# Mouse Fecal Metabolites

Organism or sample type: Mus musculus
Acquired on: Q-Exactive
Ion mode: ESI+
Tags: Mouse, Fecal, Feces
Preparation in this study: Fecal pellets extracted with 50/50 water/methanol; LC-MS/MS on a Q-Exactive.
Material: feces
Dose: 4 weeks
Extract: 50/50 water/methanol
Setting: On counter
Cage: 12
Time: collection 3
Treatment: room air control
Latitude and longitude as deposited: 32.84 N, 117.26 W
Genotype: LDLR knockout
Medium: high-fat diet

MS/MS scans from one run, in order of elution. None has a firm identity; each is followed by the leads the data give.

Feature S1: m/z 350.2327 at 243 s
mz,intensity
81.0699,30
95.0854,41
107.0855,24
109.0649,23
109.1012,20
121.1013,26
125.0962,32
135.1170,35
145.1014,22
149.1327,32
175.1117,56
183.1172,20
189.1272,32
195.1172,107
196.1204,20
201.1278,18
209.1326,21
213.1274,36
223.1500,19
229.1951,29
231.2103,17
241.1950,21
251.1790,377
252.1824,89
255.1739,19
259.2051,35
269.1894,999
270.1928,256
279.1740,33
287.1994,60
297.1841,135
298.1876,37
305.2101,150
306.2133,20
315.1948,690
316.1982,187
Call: Tentatively CC(C)(O)c1ccc2c(c1)C(O)CC1C(C)(C(=O)O)CCCC21C or a related isomer (C20H28O4, [M+NH4]+).
Fragment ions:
  95.0854 C7H11+
  175.1117 C12H15O+
  251.1790 C19H23+ (CH9NO4 lost)
  269.1894 C19H25O+ (CH7NO3 lost)
  287.1994 C19H27O2+ (CH5NO2 lost)
  297.1841 C20H25O2+ (2 H2O + NH3 lost)
  305.2101 C19H29O3+ (CH3NO lost)
  315.1948 C20H27O3+ (H2O + NH3 lost)
Candidates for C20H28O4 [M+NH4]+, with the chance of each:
  CC(C)(O)c1ccc2c(c1)C(O)CC1C(C)(C(=O)O)CCCC21C, p=28%
  CC(CO)c1ccc2c(c1)C(O)CC1C(C)(C(=O)O)CCCC21C, p=12%
  1beta,7beta-Dihydroxydehydroabietic acid, CC(C)c1ccc2c(c1)C(O)CC1C(C)(C(=O)O)CCC(O)C21C, p=5%
  CC(C)(O)c1ccc2c(c1)CCC1C(C)(C(=O)O)CCC(O)C21C, p=3%
  CC(O)(CO)c1ccc2c(c1)CCC1C(C)(C(=O)O)CCCC21C, p=3%
  something else, p=49%

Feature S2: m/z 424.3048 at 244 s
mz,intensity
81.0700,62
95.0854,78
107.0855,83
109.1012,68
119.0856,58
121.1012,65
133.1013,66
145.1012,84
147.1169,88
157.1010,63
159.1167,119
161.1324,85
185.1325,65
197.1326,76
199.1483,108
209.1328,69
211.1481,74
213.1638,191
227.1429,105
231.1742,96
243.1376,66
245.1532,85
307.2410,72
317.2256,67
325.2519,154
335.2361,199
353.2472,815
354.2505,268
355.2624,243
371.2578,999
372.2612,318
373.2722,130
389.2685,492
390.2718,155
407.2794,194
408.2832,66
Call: [M+NH4]+ of C24H38O5; probably 3-alpha-7-beta-12-keto, CC(CCC(=O)O)C1CCC2C3C(O)CC4CC(O)CCC4(C)C3CC(=O)C12C or a near isomer. Class: Steroids and steroid derivatives.
Fragment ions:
  81.0700 C6H9+
  95.0854 C7H11+
  107.0855 C8H11+
  109.1012 C8H13+
  119.0856 C9H11+
  121.1012 C9H13+
  133.1013 C10H13+
  145.1012 C11H13+
  147.1169 C11H15+
  157.1010 C12H13+
  159.1167 C12H15+
  161.1324 C12H17+
  185.1325 C14H17+
  197.1326 C15H17+
  199.1483 C15H19+
  209.1328 C16H17+
  211.1481 C16H19+
  213.1638 C16H21+
  227.1429 C16H19O+
  231.1742 C16H23O+
  307.2410 C23H31+
  325.2519 C23H33O+ (CH9NO4 lost)
  335.2361 C24H31O+ (H11NO4 lost)
  353.2472 C24H33O2+ (H9NO3 lost)
  371.2578 C24H35O3+ (2 H2O + NH3 lost)
  389.2685 C24H37O4+ (H2O + NH3 lost)
  407.2794 C24H39O5+ (NH3 lost)
Candidates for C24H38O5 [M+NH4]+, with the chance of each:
  3-alpha-7-beta-12-keto, CC(CCC(=O)O)C1CCC2C3C(O)CC4CC(O)CCC4(C)C3CC(=O)C12C, p=46%
  CC(CCC(=O)O)C1CCC2C3C(=O)C(O)C4CC(O)CCC4(C)C3CCC12C, p=5%
  3alpha,12beta-Dihydroxy-11-oxo-5beta-cholan-24-oic Acid, CC(CCC(=O)O)C1CCC2C3CCC4CC(O)CCC4(C)C3C(=O)C(O)C12C, p=4%
  CC(CCC(=O)O)C1CCC2C3OC(=O)CC4CC(O)CCC4(C)C3CCC12C, p=3%
  CC(CCC(=O)O)C1CC(=O)C2C3CCC4CC(O)CCC4(C)C3CC(O)C12C, p=3%
  something else, p=39%

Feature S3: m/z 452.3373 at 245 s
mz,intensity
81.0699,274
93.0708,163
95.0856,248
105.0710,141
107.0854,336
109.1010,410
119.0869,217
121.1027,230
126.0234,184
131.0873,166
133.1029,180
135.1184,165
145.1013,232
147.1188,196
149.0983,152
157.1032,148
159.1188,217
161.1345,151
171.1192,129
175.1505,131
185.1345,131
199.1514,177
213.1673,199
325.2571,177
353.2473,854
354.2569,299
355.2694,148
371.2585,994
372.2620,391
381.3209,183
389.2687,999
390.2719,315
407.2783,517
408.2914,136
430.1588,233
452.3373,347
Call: C26H46NO5+; most likely C26H42O5 as [M+NH4]+. No structure assigned. Class: Steroids and steroid derivatives.
Fragment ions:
  81.0699 C6H9+
  93.0708 C7H9+
  95.0856 C7H11+
  105.0710 C8H9+
  107.0854 C8H11+
  109.1010 C8H13+
  145.1013 C11H13+
  353.2473 C24H33O2+ (C2H13NO3 lost)
  354.2569 C24H34O2+•
  371.2585 C24H35O3+ (C2H11NO2 lost)
  389.2687 C24H37O4+ (C2H9NO lost)
  407.2783 C24H39O5+ (C2H7N lost)
  452.3373 precursor

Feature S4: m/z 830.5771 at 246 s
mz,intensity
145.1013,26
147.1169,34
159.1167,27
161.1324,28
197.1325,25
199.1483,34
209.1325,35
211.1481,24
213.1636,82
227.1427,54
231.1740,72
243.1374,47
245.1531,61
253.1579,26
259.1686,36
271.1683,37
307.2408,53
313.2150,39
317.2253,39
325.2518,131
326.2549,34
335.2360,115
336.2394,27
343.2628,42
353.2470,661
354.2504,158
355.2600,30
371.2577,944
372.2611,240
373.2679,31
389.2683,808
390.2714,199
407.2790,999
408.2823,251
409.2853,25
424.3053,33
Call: [2M+NH4]+ of C24H38O5; probably 3-Dehydrocholic acid, CC(CCC(=O)O)C1CCC2C3C(O)CC4CC(=O)CCC4(C)C3CC(O)C12C or a near isomer. Another ion of the same compound would help confirm this.
Fragment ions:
  213.1636 C16H21+
  227.1427 C16H19O+
  231.1740 C16H23O+
  243.1374 C16H19O2+
  245.1531 C16H21O2+
  307.2408 C23H31+
  325.2518 C23H33O+
  335.2360 C24H31O+
  343.2628 C23H35O2+
  353.2470 C24H33O2+
  371.2577 C24H35O3+
  389.2683 C24H37O4+
  407.2790 C24H39O5+

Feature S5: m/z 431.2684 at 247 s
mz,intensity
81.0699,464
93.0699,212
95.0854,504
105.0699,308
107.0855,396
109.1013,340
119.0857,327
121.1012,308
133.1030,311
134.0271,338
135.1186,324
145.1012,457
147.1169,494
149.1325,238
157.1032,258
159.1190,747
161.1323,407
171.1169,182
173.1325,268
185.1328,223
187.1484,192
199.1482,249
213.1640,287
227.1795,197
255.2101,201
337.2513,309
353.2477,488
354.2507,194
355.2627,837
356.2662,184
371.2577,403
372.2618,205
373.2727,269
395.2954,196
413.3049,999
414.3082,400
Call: Low-mass fragments fit 173.1325 C13H17+, 171.1169 C13H15+, 161.1323 C12H17+, 149.1325 C11H17+, 147.1169 C11H15+, 145.1012 C11H13+, 121.1012 C9H13+, 119.0857 C9H11+, 109.1013 C8H13+, 107.0855 C8H11+, 105.0699 C8H9+, 95.0854 C7H11+, 93.0699 C7H9+, 81.0699 C6H9+. No formula scored well. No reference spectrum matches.

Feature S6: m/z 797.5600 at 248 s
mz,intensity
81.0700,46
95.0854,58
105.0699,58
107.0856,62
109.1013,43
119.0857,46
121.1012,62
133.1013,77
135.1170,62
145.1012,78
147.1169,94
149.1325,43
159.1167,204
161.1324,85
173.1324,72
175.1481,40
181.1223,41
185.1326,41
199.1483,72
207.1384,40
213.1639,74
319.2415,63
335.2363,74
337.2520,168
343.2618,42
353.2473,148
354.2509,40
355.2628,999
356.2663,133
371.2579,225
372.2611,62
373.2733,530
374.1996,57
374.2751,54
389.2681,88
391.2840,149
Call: Low-mass fragments fit 173.1324 C13H17+, 161.1324 C12H17+, 159.1167 C12H15+, 147.1169 C11H15+, 145.1012 C11H13+, 135.1170 C10H15+, 133.1013 C10H13+, 121.1012 C9H13+, 107.0856 C8H11+, 105.0699 C8H9+, 95.0854 C7H11+. No formula scored well. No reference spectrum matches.

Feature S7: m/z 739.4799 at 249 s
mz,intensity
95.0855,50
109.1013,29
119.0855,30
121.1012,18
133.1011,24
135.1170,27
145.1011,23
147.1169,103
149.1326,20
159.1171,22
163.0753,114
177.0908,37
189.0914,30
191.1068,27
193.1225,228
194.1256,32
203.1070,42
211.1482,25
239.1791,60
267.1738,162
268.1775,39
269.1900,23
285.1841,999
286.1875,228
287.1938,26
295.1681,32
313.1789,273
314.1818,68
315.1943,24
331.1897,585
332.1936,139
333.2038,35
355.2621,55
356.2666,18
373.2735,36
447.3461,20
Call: Low-mass fragments fit 147.1169 C11H15+, 95.0855 C7H11+. No formula scored well. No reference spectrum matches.

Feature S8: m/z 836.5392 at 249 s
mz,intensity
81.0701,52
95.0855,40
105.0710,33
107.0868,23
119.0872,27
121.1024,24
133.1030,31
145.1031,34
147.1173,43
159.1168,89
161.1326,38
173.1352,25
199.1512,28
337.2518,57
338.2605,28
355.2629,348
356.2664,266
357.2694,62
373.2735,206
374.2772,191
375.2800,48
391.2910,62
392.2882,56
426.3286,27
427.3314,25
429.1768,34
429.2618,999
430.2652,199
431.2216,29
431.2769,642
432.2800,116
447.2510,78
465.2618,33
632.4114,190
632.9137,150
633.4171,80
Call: Ion formula probably C48H76NaO10+. The selected precursor is its M+1 isotope peak.

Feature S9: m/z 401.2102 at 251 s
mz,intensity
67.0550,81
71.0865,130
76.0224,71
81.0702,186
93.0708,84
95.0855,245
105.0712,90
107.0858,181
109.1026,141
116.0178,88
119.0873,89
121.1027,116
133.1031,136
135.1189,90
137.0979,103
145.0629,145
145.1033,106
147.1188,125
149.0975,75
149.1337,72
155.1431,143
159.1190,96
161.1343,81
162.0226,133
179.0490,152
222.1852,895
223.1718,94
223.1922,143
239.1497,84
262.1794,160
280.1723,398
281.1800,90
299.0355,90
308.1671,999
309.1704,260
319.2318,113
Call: C19H33N2O5S+; most likely C19H32N2O5S as [M+H]+. No structure assigned.
Fragment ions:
  67.0550 C5H7+
  71.0865 C5H11+
  76.0224 C2H6NS+
  81.0702 C6H9+
  93.0708 C7H9+
  95.0855 C7H11+
  107.0858 C8H11+
  155.1431 C10H19O+
  162.0226 C5H8NO3S+
  222.1852 C14H24NO+
  262.1794 C16H24NO2+
  280.1723 C16H26NOS+
  281.1800 C13H29O4S+
  308.1671 C17H26NO2S+ (C2H7NO3 lost)

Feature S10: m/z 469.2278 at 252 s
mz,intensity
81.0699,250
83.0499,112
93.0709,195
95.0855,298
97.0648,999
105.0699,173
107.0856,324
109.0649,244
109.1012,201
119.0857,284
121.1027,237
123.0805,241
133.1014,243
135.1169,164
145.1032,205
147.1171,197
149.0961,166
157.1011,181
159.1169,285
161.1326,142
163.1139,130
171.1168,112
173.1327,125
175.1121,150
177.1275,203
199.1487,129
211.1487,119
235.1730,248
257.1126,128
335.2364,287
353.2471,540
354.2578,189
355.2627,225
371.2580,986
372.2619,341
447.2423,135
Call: C24H37O7S+; most likely C24H36O7S as [M+H]+. No structure assigned.
Fragment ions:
  81.0699 C6H9+
  83.0499 C5H7O+
  93.0709 C7H9+
  95.0855 C7H11+
  97.0648 C6H9O+
  105.0699 C8H9+
  107.0856 C8H11+
  109.0649 C7H9O+
  109.1012 C8H13+
  119.0857 C9H11+
  123.0805 C8H11O+
  133.1014 C10H13+
  135.1169 C10H15+
  147.1171 C11H15+
  149.0961 C10H13O+
  157.1011 C12H13+
  159.1169 C12H15+
  161.1326 C12H17+
  171.1168 C13H15+
  173.1327 C13H17+
  175.1121 C12H15O+
  177.1275 C12H17O+
  199.1487 C15H19+
  211.1487 C16H19+
  235.1730 C12H27O2S+
  371.2580 C24H35O3+ (H2O4S lost)

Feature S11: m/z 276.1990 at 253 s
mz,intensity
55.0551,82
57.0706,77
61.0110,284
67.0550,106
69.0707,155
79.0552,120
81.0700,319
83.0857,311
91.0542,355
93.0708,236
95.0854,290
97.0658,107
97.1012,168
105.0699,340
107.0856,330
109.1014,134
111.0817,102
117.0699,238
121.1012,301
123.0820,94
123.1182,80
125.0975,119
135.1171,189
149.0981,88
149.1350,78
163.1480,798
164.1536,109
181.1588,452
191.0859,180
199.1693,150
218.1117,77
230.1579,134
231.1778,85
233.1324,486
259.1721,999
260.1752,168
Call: Ion formula probably C14H30NO2S+. A better scan would help confirm this.
Fragment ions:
  55.0551 C4H7+
  57.0706 C4H9+
  61.0110 C2H5S+
  67.0550 C5H7+
  69.0707 C5H9+
  79.0552 C6H7+
  81.0700 C6H9+
  83.0857 C6H11+
  91.0542 C7H7+
  93.0708 C7H9+
  95.0854 C7H11+
  97.0658 C6H9O+
  97.1012 C7H13+
  105.0699 C8H9+
  107.0856 C8H11+
  109.1014 C8H13+
  117.0699 C9H9+
  121.1012 C9H13+
  135.1171 C10H15+
  163.1480 C12H19+
  181.1588 C12H21O+ (C2H9NOS lost)
  199.1693 C12H23O2+ (C2H7NS lost)
  230.1579 C12H24NOS+ (C2H6O lost)
  231.1778 C13H27OS+ (CH3NO lost)
  259.1721 C14H27O2S+ (NH3 lost)

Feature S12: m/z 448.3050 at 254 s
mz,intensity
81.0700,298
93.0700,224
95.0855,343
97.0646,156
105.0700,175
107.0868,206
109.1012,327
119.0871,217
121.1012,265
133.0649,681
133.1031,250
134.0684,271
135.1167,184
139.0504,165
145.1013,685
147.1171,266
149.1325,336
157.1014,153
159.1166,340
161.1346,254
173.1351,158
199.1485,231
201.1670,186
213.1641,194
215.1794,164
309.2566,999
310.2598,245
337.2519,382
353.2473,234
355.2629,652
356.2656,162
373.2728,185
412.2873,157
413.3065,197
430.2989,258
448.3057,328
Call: C26H42NO5+; most likely C26H41NO5 as [M+H]+. No structure assigned.
Fragment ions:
  81.0700 C6H9+
  93.0700 C7H9+
  95.0855 C7H11+
  97.0646 C6H9O+
  105.0700 C8H9+
  109.1012 C8H13+
  121.1012 C9H13+
  133.0649 C9H9O+
  135.1167 C10H15+
  145.1013 C11H13+
  147.1171 C11H15+
  149.1325 C11H17+
  157.1014 C12H13+
  159.1166 C12H15+
  199.1485 C15H19+
  213.1641 C16H21+
  215.1794 C16H23+
  309.2566 C23H33+
  337.2519 C24H33O+
  353.2473 C24H33O2+ (C2H9NO3 lost)
  355.2629 C24H35O2+ (C2H7NO3 lost)
  373.2728 C24H37O3+ (C2H5NO2 lost)
  412.2873 C26H38NO3+ (2 H2O lost)
  448.3057 precursor
Candidates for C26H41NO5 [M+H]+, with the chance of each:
  CC(CCC(=O)NCC(=O)O)C1CCC2C3CCC4CC(O)CCC4(C)C3CC(=O)C12C (in silico), p=15%
  something else, p=85%

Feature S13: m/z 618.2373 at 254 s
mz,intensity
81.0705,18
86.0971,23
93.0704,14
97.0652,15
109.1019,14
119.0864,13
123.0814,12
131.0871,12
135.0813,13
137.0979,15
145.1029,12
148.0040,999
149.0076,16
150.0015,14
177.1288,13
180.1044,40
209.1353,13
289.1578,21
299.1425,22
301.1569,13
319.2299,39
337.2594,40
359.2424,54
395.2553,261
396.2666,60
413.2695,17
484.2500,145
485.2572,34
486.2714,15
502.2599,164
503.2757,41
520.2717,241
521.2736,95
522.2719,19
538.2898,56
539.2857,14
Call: Tentatively 3-Sulfocholyltaurine, CC(CCC(=O)NCCS(=O)(=O)O)C1CCC2C3C(O)CC4CC(OS(=O)(=O)O)CCC4(C)C3CC(O)C12C or a related isomer (C26H45NO10S2, [M+Na]+).
Fragment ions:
  180.1044 C7H18NO2S+
  337.2594 C17H37O6+
  520.2717 C26H43NNaO6S+ (H2O4S lost)
Candidates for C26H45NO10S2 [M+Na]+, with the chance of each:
  3-Sulfocholyltaurine, CC(CCC(=O)NCCS(=O)(=O)O)C1CCC2C3C(O)CC4CC(OS(=O)(=O)O)CCC4(C)C3CC(O)C12C, p=14%
  CC(CCC(=O)NCCS(=O)(=O)O)C1CCC2C3C(OS(=O)(=O)O)CC4CC(O)CCC4(C)C3CC(O)C12C, p=9%
  CC(CCC(=O)NCCS(=O)(=O)O)C1CCC2C3C(OS(=O)(=O)O)C(O)C4CC(O)CCC4(C)C3CCC12C, p=7%
  something else, p=70%

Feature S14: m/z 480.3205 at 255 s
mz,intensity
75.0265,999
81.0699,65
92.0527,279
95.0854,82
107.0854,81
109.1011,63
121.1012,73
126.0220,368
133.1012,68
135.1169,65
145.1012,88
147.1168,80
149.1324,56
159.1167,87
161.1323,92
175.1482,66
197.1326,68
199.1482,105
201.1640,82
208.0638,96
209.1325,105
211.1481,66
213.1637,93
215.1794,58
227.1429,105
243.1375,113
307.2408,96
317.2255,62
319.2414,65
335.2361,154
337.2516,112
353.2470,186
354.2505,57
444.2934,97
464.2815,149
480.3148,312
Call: Low-mass fragments fit 161.1323 C12H17+, 159.1167 C12H15+, 149.1324 C11H17+, 147.1168 C11H15+, 145.1012 C11H13+, 135.1169 C10H15+, 133.1012 C10H13+, 121.1012 C9H13+, 109.1011 C8H13+, 107.0854 C8H11+, 95.0854 C7H11+, 81.0699 C6H9+. No formula scored well. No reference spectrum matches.

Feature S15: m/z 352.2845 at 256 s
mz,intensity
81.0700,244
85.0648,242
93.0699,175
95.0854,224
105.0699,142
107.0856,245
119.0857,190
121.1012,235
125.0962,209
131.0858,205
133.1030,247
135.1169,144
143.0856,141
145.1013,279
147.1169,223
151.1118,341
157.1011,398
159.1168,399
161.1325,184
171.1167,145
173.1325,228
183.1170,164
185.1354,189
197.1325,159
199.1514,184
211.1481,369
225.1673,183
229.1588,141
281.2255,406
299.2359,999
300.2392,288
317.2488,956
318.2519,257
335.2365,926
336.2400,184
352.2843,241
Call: C21H38NO3+; most likely C21H34O3 as [M+NH4]+. No structure assigned.
Fragment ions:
  81.0700 C6H9+
  85.0648 C5H9O+
  93.0699 C7H9+
  95.0854 C7H11+
  105.0699 C8H9+
  107.0856 C8H11+
  119.0857 C9H11+
  121.1012 C9H13+
  125.0962 C8H13O+
  131.0858 C10H11+
  135.1169 C10H15+
  143.0856 C11H11+
  145.1013 C11H13+
  147.1169 C11H15+
  151.1118 C10H15O+
  157.1011 C12H13+
  159.1168 C12H15+
  161.1325 C12H17+
  171.1167 C13H15+
  173.1325 C13H17+
  183.1170 C14H15+
  281.2255 C21H29+ (H9NO3 lost)
  299.2359 C21H31O+ (2 H2O + NH3 lost)
  317.2488 C21H33O2+ (H2O + NH3 lost)
  352.2843 precursor
Candidates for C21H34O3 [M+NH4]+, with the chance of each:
  CC(=O)C1CCC2C3CC(O)C4CC(O)CCC4(C)C3CCC12C, p=34%
  5alpha-pregnan-3alpha,11beta-diol-20-one, CC(=O)C1CCC2C3CCC4CC(O)CCC4(C)C3C(O)CC12C, p=24%
  CC(=O)C1(O)CCC2C3CCC4CC(O)CCC4(C)C3CCC21C, p=7%
  3alpha,12alpha-Dihydroxy-5beta-pregnan-20-one, CC(=O)C1CCC2C3CCC4CC(O)CCC4(C)C3CC(O)C12C, p=6%
  CCC1C(=O)CC2C3CCC4CC(O)C(O)CC4(C)C3CCC12C, p=3%
  something else, p=26%

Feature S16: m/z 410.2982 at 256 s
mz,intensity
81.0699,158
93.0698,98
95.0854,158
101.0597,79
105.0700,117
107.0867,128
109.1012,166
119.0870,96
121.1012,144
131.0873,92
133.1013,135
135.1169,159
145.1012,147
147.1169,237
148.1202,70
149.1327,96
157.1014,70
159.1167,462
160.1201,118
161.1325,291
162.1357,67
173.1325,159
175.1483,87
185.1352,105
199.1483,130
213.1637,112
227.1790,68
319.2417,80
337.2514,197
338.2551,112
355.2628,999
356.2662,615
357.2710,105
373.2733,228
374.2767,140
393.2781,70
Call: [M+H]+ of C24H40O5; probably Muricholic acid, CC(CCC(=O)O)C1CCC2C3C(O)C(O)C4CC(O)CCC4(C)C3CCC12C or a near isomer. Class: Steroids and steroid derivatives. The selected precursor is its M+1 isotope peak.
